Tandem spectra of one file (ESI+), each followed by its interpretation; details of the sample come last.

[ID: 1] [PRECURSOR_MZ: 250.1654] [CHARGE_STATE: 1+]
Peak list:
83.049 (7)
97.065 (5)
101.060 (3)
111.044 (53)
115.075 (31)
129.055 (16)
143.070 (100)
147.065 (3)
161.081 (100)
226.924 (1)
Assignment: Likely formula C11H20O5 ([M+NH4]+, ion C11H24NO5+). Eluted at 2.5 min.
Ranked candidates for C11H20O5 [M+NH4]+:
0.11 7-(4-hydroxybutoxy)-7-oxoheptanoic acid, O=C(O)CCCCCC(=O)OCCCCO
0.08 6-O-(4-hydroxybutyl) 1-O-methyl hexanedioate, COC(=O)CCCCC(=O)OCCCCO
0.81 none of these

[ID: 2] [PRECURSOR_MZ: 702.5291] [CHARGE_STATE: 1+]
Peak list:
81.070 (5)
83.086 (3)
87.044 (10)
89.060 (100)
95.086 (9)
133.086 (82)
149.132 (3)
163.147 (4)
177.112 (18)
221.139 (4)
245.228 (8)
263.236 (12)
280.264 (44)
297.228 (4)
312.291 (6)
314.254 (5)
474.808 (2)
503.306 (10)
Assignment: By mass alone: 133.086 C6H13O3+, 95.086 C7H11+, 89.060 C4H9O2+, 87.044 C4H7O2+, 81.070 C6H9+. Often a marker: 133.086 (polyethylene glycol unit), 89.060 (polyethylene glycol unit); isomers are possible. Eluted at 6.4 min.

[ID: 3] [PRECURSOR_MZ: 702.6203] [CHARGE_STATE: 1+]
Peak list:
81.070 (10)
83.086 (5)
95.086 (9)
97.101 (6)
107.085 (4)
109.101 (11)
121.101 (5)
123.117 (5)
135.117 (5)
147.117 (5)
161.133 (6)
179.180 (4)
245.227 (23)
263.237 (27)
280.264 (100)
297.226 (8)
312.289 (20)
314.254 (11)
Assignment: Candidate ion formulas, none certain: C48H80NO2+ (score 0.64, explains 87%). Top candidate: [M+NH4]+ of C48H76O2. Assuming C48H80NO2+: fragments: 312.289 C19H38NO2+, 280.264 C18H34NO+, 263.237 C18H31O+, 245.227 C18H29+. Eluted at 6.8 min.

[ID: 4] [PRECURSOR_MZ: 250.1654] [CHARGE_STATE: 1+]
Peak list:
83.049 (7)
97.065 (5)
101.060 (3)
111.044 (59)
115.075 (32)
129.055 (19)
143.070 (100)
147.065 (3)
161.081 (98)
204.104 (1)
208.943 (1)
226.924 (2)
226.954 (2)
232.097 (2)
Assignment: Main product ions: 161.081 C7H13O4+, 115.075 C6H11O2+, 111.044 C6H7O2+. Likely formula C11H20O5 ([M+NH4]+, ion C11H24NO5+). Eluted at 8.6 min.
Ranked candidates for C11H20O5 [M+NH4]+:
0.11 7-(4-hydroxybutoxy)-7-oxoheptanoic acid, O=C(O)CCCCCC(=O)OCCCCO
0.08 6-O-(4-hydroxybutyl) 1-O-methyl hexanedioate, COC(=O)CCCCC(=O)OCCCCO
0.81 none of these

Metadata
Mass spectrometer: Q Exactive
Study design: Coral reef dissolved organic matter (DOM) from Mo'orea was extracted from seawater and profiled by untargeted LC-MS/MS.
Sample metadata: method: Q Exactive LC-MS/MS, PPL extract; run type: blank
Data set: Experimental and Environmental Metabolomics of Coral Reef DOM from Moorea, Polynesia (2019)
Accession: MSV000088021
